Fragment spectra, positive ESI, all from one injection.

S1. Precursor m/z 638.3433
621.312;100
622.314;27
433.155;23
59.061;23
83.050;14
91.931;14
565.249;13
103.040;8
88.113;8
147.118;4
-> Small ions: 103.040 C4H7O3+, 88.113 C5H14N+, 59.061 C2H7N2+. RT 275 s.

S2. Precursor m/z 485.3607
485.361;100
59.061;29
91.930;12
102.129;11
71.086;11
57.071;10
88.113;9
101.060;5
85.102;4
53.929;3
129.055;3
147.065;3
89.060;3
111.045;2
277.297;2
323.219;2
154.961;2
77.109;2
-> Small ions: 102.129 C6H16N+, 89.060 C4H9O2+, 88.113 C5H14N+, 85.102 C6H13+, 71.086 C5H11+, 59.061 C2H7N2+, 57.071 C4H9+. RT 279 s.

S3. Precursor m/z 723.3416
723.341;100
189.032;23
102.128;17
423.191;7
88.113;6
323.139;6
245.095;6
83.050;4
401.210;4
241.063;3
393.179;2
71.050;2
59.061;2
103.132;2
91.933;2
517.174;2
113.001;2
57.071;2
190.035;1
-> Ion C35H58NaO10P2+, likely [M+Na]+ of C35H58O10P2; structure open. This ion alone may not settle the call. RT 277 s.
Peak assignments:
- 723.341 precursor
- 517.174 C21H36NaO9P2+
- 83.050 C5H7O+
- 71.050 C4H7O+
- 57.071 C4H9+

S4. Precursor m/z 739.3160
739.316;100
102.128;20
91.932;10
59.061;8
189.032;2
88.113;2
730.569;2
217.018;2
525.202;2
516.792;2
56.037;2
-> Ion formula probably C35H58KO10P2+. This ion alone may not settle the call. RT 278 s.

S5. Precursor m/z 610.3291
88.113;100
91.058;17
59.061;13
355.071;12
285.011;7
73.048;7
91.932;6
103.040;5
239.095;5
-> Small ions: 103.040 C4H7O3+, 88.113 C5H14N+, 59.061 C2H7N2+. RT 278 s.

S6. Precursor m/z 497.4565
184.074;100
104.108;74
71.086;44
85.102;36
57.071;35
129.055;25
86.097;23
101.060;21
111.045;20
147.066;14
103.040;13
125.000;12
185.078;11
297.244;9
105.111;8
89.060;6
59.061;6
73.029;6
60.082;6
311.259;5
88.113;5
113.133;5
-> Small ions: 104.108 C5H14NO+, 103.040 C4H7O3+, 89.060 C4H9O2+, 88.113 C5H14N+, 86.097 C5H12N+, 85.102 C6H13+, 73.029 C3H5O2+, 71.086 C5H11+, 60.082 C3H10N+, 59.061 C2H7N2+, 57.071 C4H9+. RT 280 s.

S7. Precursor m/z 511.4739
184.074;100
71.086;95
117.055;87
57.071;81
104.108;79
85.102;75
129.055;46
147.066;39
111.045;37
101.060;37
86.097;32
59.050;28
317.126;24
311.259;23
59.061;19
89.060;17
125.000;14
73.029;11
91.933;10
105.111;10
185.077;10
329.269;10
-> Small ions: 117.055 C5H9O3+, 104.108 C5H14NO+, 89.060 C4H9O2+, 86.097 C5H12N+, 85.102 C6H13+, 73.029 C3H5O2+, 71.086 C5H11+, 59.061 C2H7N2+, 59.050 C3H7O+, 57.071 C4H9+. RT 274 s.

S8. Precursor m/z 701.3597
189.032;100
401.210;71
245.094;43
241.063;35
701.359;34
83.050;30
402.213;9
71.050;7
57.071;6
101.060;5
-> Ion formula probably C35H59O10P2+. RT 277 s.
Peak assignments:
- 701.359 precursor
- 401.210 C20H34O6P+
- 245.094 C11H18O4P+
- 241.063 C11H14O4P+
- 189.032 C7H10O4P+
- 101.060 C5H9O2+
- 83.050 C5H7O+
- 71.050 C4H7O+
- 57.071 C4H9+
Ranked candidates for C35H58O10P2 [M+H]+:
- COP(=O)(OCC(CO)(CO)COP(=O)(OC)Oc1ccc(C(C)(C)C)cc1C(C)(C)C)Oc1ccc(C(C)(C)C)cc1C(C)(C)C (in silico), p=0.14
- other, p=0.86

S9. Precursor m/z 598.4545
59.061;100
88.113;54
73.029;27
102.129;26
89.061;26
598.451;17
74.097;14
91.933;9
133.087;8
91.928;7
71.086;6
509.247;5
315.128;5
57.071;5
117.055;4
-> Small ions: 102.129 C6H16N+, 89.061 C4H9O2+, 88.113 C5H14N+, 74.097 C4H12N+, 73.029 C3H5O2+, 71.086 C5H11+, 59.061 C2H7N2+. RT 276 s.

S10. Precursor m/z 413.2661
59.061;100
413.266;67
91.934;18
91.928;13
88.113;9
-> The ion is C24H38NaO4+. This scan alone may not settle the call. Much of the strong signal is not assigned to this ion. RT 280 s.

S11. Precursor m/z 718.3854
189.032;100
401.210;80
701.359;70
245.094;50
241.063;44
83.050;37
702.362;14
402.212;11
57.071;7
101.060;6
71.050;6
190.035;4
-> Ion C35H62NO10P2+, likely [M+NH4]+ of C35H58O10P2; structure open. RT 279 s.
Peak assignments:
- 701.359 C35H59O10P2+ (loss of NH3)
- 401.210 C20H34O6P+
- 245.094 C11H18O4P+
- 241.063 C11H14O4P+
- 189.032 C7H10O4P+
- 101.060 C5H9O2+
- 83.050 C5H7O+
- 71.050 C4H7O+
- 57.071 C4H9+
Ranked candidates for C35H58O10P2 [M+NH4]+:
- COP(=O)(OCC(CO)(CO)COP(=O)(OC)Oc1ccc(C(C)(C)C)cc1C(C)(C)C)Oc1ccc(C(C)(C)C)cc1C(C)(C)C (in silico), p=0.13
- other, p=0.87

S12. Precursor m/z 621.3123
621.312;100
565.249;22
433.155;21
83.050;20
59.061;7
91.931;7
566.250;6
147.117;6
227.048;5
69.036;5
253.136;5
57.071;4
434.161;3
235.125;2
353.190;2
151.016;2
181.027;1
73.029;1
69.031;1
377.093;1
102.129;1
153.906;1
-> Ion formula probably C33H51O7P2+. RT 273 s.
Peak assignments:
- 621.312 precursor
- 565.249 C29H43O7P2+ (loss of C4H8)
- 433.155 C19H31O7P2+
- 377.093 C15H23O7P2+
- 353.190 C19H30O4P+
- 227.048 C10H12O4P+
- 151.016 C4H8O4P+
- 147.117 C11H15+
- 83.050 C5H7O+
- 73.029 C3H5O2+
- 57.071 C4H9+
Ranked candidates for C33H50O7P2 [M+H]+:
- CC(C)(C)c1ccc(OP2OCC3(CO2)COP(=O)(Oc2ccc(C(C)(C)C)cc2C(C)(C)C)OC3)c(C(C)(C)C)c1, p=0.30
- other, p=0.70

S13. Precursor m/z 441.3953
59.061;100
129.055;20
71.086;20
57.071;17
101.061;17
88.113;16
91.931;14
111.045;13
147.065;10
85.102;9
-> Ion C27H53O4+, likely [M+H]+ of C27H52O4; structure open. Much of the strong signal is not assigned to this ion. RT 274 s.

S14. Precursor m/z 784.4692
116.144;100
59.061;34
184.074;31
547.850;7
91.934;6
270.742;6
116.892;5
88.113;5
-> Small ions: 116.144 C7H18N+, 88.113 C5H14N+, 59.061 C2H7N2+. RT 272 s.

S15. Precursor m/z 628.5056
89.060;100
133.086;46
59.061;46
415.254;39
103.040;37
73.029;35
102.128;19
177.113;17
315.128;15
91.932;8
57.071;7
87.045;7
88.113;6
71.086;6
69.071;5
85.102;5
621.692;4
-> Small ions: 103.040 C4H7O3+, 102.128 C6H16N+, 89.060 C4H9O2+, 88.113 C5H14N+, 87.045 C4H7O2+, 73.029 C3H5O2+, 71.086 C5H11+, 59.061 C2H7N2+, 57.071 C4H9+. RT 276 s.

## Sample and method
Organism: Homo sapiens
Acquired on: Q-Exactive
Preparation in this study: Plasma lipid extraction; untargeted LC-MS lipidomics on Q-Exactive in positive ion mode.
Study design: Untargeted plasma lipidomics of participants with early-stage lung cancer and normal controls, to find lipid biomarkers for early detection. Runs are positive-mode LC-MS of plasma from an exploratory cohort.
Method: positive mode LC-MS, Q-Exactive
Clinical group: early-stage lung cancer
Material: plasma
Title: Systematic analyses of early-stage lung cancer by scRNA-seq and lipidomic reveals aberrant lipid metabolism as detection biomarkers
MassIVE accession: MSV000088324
